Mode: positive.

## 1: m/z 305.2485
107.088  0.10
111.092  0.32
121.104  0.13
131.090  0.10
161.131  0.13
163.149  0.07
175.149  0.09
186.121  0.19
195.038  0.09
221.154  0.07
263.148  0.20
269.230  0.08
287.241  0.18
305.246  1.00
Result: Ion formula probably C20H33O2+. Eluted at 1.4 min.

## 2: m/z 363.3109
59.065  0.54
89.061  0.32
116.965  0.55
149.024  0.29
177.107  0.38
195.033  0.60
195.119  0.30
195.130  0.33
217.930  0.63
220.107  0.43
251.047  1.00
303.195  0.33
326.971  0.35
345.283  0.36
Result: Low-mass fragments fit 89.061 C4H9O2+. Commonly read as 89.061 (polyethylene glycol unit), though other structures fit. Eluted at 1.4 min.

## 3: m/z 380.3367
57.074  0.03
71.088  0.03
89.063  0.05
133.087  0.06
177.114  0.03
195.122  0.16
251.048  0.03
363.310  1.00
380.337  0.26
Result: Likely 3,6,9,12-Tetraoxatetracosan-1-ol, CCCCCCCCCCCCOCCOCCOCCOCCO or a close isomer (C20H42O5, [M+NH4]+). Likely class: Organooxygen compounds. Eluted at 1.4 min.
Structure candidates for C20H42O5 [M+NH4]+, most likely first: 74% 3,6,9,12-Tetraoxatetracosan-1-ol, CCCCCCCCCCCCOCCOCCOCCOCCO | 3% 2-[2-[2-[2-(9-methylundecoxy)ethoxy]ethoxy]ethoxy]ethanol, CCC(C)CCCCCCCCOCCOCCOCCOCCO | 3% 2-[2-[2-[2-(10-methylundecoxy)ethoxy]ethoxy]ethoxy]ethanol, CC(C)CCCCCCCCCOCCOCCOCCOCCO | 20% something else
Peak formulas, by exact mass: 195.122 = C8H19O5+ (loss of C12H27N) | 363.310 = C20H43O5+ (loss of NH3) | 380.337 = C20H46NO5+ (precursor)

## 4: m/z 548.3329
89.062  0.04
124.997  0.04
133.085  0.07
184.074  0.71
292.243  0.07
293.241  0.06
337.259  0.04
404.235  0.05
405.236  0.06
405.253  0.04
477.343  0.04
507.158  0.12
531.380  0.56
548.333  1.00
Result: Ion formula probably C27H51NO8P+. This scan alone may not settle the call. Eluted at 1.4 min.
Peak formulas, by exact mass: 184.074 = C5H15NO4P+ | 548.333 = C27H51NO8P+ (precursor)

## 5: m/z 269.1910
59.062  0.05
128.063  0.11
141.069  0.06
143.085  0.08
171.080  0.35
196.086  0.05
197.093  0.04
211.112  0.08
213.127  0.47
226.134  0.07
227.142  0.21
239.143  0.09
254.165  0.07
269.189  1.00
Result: Low-mass fragments fit 143.085 C11H11+. Eluted at 1.5 min.

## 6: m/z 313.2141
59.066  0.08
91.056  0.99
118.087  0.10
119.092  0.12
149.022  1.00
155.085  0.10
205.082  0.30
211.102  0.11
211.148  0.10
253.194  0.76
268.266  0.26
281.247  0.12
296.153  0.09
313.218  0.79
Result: Mass differences fit C2H4O2 to 253.194. Low-mass fragments fit 118.087 C5H12NO2+. Eluted at 1.5 min.

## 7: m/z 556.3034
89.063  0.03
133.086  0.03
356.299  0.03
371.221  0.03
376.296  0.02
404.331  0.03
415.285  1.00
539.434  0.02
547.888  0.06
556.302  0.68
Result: Ion formula probably C28H47NO8P+. Eluted at 1.5 min.
Peak formulas, by exact mass: 415.285 = C26H39O4+ (loss of C2H8NO4P) | 556.302 = C28H47NO8P+ (precursor)

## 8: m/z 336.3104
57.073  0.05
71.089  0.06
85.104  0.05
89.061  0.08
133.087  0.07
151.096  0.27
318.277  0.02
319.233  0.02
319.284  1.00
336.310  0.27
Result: Tentatively Triethylene Glycol Monododecyl Ether, CCCCCCCCCCCCOCCOCCOCCO or a related isomer (C18H38O4, [M+NH4]+). Likely class: Organooxygen compounds. Eluted at 1.5 min.
Structure candidates for C18H38O4 [M+NH4]+, most likely first: 66% Triethylene Glycol Monododecyl Ether, CCCCCCCCCCCCOCCOCCOCCO | 7% 2-[2-[2-(10-methylundecoxy)ethoxy]ethoxy]ethanol, CC(C)CCCCCCCCCOCCOCCOCCO | 4% 2-[2-[2-(3-methylundecoxy)ethoxy]ethoxy]ethanol, CCCCCCCCC(C)CCOCCOCCOCCO | 4% 2-[2-[2-(9-methylundecoxy)ethoxy]ethoxy]ethanol, CCC(C)CCCCCCCCOCCOCCOCCO | 19% something else
Peak formulas, by exact mass: 151.096 = C6H15O4+ (loss of C12H27N) | 319.284 = C18H39O4+ (loss of NH3) | 336.310 = C18H42NO4+ (precursor)

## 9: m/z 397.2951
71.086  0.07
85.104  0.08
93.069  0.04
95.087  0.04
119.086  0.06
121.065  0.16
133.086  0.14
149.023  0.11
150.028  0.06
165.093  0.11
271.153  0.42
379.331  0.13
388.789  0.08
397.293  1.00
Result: C23H41O5+; most likely C23H40O5 as [M+H]+. No structure assigned. Eluted at 1.5 min.
Structure candidates for C23H40O5 [M+H]+, most likely first: 15% nonoxynol 4, CCCCCCCCCc1ccc(OCCOCCOCCOCCO)cc1 | 12% 2-[2-[2-(2-nonoxyethoxy)ethoxy]ethoxy]ethoxybenzene, CCCCCCCCCOCCOCCOCCOCCOc1ccccc1 | 5% CC(C)CCCCCCc1ccc(OCCOCCOCCOCCO)cc1 | 3% CCCCCCC(C)(C)c1ccc(OCCOCCOCCOCCO)cc1 | 65% something else
Peak formulas, by exact mass: 71.086 = C5H11+ | 93.069 = C7H9+ | 119.086 = C9H11+ | 121.065 = C8H9O+ | 271.153 = C14H23O5+ (loss of C9H18) | 397.293 = C23H41O5+ (precursor)

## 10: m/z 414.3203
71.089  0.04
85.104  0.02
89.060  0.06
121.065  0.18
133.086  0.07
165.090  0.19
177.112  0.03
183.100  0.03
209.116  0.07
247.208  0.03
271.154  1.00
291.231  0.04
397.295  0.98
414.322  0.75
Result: C23H44NO5+; most likely C23H40O5 as [M+NH4]+. No structure assigned. Eluted at 1.5 min.
Structure candidates for C23H40O5 [M+NH4]+, most likely first: 30% CCCCCCC(C)(C)c1ccc(OCCOCCOCCOCCO)cc1 | 70% something else
Peak formulas, by exact mass: 121.065 = C8H9O+ | 165.090 = C10H13O2+ | 271.154 = C14H23O5+ (loss of C9H21N) | 397.295 = C23H41O5+ (loss of NH3) | 414.322 = C23H44NO5+ (precursor)

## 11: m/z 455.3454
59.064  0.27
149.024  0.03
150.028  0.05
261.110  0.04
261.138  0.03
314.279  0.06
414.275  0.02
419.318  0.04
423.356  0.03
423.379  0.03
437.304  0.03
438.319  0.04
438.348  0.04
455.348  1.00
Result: Ion formula probably C25H47N2O5+. This ion alone may not settle the call. Eluted at 1.5 min.

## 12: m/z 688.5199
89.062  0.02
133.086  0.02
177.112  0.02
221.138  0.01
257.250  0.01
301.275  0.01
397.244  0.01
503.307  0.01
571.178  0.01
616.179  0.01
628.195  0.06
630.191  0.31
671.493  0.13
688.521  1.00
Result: C34H74NO12+; most likely C34H70O12 as [M+NH4]+. No structure assigned. Eluted at 1.5 min.

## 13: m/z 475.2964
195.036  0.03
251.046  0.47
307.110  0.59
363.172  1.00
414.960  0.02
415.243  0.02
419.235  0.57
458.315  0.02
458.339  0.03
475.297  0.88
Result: [M+H]+ of C28H43O4P; best candidate, uncertain: bis(2,4-ditert-butylphenyl) hydrogen phosphate, CC(C)(C)c1ccc(OP(=O)(O)Oc2ccc(C(C)(C)C)cc2C(C)(C)C)c(C(C)(C)C)c1. Likely class: Organic phosphoric acids and derivatives. Eluted at 1.6 min.
Structure candidates for C28H43O4P [M+H]+, most likely first: 59% bis(2,4-ditert-butylphenyl) hydrogen phosphate, CC(C)(C)c1ccc(OP(=O)(O)Oc2ccc(C(C)(C)C)cc2C(C)(C)C)c(C(C)(C)C)c1 | 41% something else
Peak formulas, by exact mass: 251.046 = C12H12O4P+ | 307.110 = C16H20O4P+ (loss of C12H24) | 363.172 = C20H28O4P+ (loss of C8H16) | 419.235 = C24H36O4P+ (loss of C4H8) | 475.297 = C28H44O4P+ (precursor)

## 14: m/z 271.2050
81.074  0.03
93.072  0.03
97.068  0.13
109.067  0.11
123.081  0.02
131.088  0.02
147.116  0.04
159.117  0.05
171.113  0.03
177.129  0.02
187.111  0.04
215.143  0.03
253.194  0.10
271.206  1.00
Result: Mass differences fit C4H8 to 215.143. Low-mass fragments fit 159.117 C12H15+, 123.081 C8H11O+. Eluted at 1.7 min.

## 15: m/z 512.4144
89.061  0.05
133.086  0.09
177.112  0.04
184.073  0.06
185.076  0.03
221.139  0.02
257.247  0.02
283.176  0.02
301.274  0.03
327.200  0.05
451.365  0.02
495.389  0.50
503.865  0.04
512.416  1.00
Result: Tentatively Dodecylheptaglycol, CCCCCCCCCCCCOCCOCCOCCOCCOCCOCCOCCO or a related isomer (C26H54O8, [M+NH4]+). Likely class: Organooxygen compounds. Eluted at 1.7 min.
Structure candidates for C26H54O8 [M+NH4]+, most likely first: 65% Dodecylheptaglycol, CCCCCCCCCCCCOCCOCCOCCOCCOCCOCCOCCO | 35% something else
Peak formulas, by exact mass: 133.086 = C6H13O3+ | 177.112 = C8H17O4+ | 184.073 = C9H12O4+• | 257.247 = C16H33O2+ | 283.176 = C12H27O7+ | 327.200 = C14H31O8+ (loss of C12H27N) | 495.389 = C26H55O8+ (loss of NH3) | 512.416 = C26H58NO8+ (precursor)

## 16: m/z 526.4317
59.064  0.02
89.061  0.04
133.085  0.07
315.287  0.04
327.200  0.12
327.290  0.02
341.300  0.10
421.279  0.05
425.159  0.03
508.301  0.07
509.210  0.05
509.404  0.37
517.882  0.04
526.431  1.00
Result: Ion formula probably C27H60NO8+. This scan alone may not settle the call. Eluted at 1.7 min.

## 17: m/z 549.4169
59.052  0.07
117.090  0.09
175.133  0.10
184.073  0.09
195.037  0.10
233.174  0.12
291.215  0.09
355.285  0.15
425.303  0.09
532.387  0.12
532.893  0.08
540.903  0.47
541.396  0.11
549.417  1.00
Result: No annotation. Eluted at 1.7 min.

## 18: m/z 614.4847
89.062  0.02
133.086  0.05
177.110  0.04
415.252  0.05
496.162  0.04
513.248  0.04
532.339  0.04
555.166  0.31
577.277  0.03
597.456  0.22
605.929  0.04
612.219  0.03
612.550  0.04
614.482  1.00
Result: Ion formula probably C31H68NO10+. Eluted at 1.7 min.

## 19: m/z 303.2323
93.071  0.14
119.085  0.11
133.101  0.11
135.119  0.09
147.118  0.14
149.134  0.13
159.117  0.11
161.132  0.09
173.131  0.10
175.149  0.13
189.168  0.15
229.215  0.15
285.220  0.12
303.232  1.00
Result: Composition C20H31O2+; not identified further. Eluted at 1.7 min.

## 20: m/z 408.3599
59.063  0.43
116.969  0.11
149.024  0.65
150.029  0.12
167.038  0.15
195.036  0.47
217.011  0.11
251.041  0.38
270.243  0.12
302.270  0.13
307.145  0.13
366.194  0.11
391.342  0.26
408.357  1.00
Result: No annotation. Eluted at 1.7 min.

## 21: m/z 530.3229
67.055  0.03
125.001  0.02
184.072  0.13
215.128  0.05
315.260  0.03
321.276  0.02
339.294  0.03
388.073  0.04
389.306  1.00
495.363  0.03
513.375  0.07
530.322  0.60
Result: Ion formula probably C27H49NO7P+. Eluted at 1.7 min.
Peak formulas, by exact mass: 215.128 = C11H19O4+ | 389.306 = C25H41O3+ (loss of C2H8NO4P) | 530.322 = C27H49NO7P+ (precursor)

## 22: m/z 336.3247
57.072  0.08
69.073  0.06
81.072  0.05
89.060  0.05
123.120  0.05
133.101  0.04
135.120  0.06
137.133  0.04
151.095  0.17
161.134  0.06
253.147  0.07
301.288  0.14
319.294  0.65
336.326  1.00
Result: Ion formula probably C22H42NO+. This scan alone may not settle the call. Eluted at 1.8 min.

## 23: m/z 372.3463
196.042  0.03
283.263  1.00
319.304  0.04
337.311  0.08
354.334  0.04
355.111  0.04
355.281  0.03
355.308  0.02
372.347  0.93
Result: Ion formula probably C22H46NO3+. This ion alone may not settle the call. Eluted at 1.8 min.
Peak formulas, by exact mass: 283.263 = C18H35O2+ (loss of C4H11NO) | 337.311 = C22H41O2+ (loss of H2O + NH3) | 372.347 = C22H46NO3+ (precursor)

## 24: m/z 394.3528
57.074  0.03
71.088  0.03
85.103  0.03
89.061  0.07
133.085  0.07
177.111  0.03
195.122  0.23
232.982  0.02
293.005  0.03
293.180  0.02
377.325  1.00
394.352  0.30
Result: Ion formula probably C21H48NO5+. This spectrum alone may not be enough to confirm it. Eluted at 1.8 min.
Structure candidates for C21H44O5 [M+NH4]+, most likely first: 10% 2-[2-[2-(2-tridecoxyethoxy)ethoxy]ethoxy]ethanol, CCCCCCCCCCCCCOCCOCCOCCOCCO | 90% something else
Peak formulas, by exact mass: 195.122 = C8H19O5+ (loss of C13H29N) | 377.325 = C21H45O5+ (loss of NH3) | 394.352 = C21H48NO5+ (precursor)

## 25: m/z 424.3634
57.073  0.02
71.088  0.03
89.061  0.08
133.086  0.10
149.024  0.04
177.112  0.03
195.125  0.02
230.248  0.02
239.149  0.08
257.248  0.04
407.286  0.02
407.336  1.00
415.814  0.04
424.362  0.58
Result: Likely Laureth-5, CCCCCCCCCCCCOCCOCCOCCOCCOCCO or a close isomer (C22H46O6, [M+NH4]+). Likely class: Organooxygen compounds. Eluted at 1.8 min.
Structure candidates for C22H46O6 [M+NH4]+, most likely first: 72% Laureth-5, CCCCCCCCCCCCOCCOCCOCCOCCOCCO | 4% CCCCCCCCCCC(C)OCCOCCOCCOCCOCCO | 24% something else
Peak formulas, by exact mass: 239.149 = C10H23O6+ (loss of C12H27N) | 407.336 = C22H47O6+ (loss of NH3) | 424.362 = C22H50NO6+ (precursor)

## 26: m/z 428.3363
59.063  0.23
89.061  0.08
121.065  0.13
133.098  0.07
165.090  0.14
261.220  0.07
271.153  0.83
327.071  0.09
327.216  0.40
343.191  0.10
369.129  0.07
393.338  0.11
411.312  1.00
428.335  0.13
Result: Mass differences fit NH3 to 411.312. Candidate ion formulas, none certain: C24H46NO5+ (score 0.87, explains 42%). Top candidate: [M+NH4]+ of C24H42O5. If C24H46NO5+: assigned ions: 411.312 C24H43O5+, 327.216 C18H31O5+, 271.153 C14H23O5+, 121.065 C8H9O+. Eluted at 1.8 min.

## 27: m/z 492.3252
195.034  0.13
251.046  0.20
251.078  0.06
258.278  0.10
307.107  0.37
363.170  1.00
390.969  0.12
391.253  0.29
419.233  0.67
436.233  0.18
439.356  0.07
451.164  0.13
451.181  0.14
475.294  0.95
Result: Ion formula probably C28H47NO4P+. This ion alone may not settle the call. Eluted at 1.8 min.

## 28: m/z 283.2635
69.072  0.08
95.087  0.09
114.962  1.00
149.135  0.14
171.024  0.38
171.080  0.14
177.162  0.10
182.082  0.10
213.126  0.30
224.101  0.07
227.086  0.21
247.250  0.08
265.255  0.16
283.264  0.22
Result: Ion formula probably C18H35O2+. Much of the strong signal is not assigned to this ion. Eluted at 1.8 min.

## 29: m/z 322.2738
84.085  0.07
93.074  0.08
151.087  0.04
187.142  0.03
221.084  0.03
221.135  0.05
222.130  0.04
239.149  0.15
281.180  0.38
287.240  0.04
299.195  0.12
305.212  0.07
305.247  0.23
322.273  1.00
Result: Composition C20H36NO2+; not identified further. Eluted at 1.8 min.

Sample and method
Organism: Homo sapiens
Study design: Lipidomics of subcutaneous white adipose tissue biopsies from patients carrying different hormone-sensitive lipase (HSL) variants. The design compares wild type, heterozygous and knockout HSL carriers.
Method: QTOF positive mode
Material: white subcutaneous adipose tissue
Study: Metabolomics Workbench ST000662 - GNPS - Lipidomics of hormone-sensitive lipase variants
Keywords: Metabolomics Workbench, ST000662, MS analysis
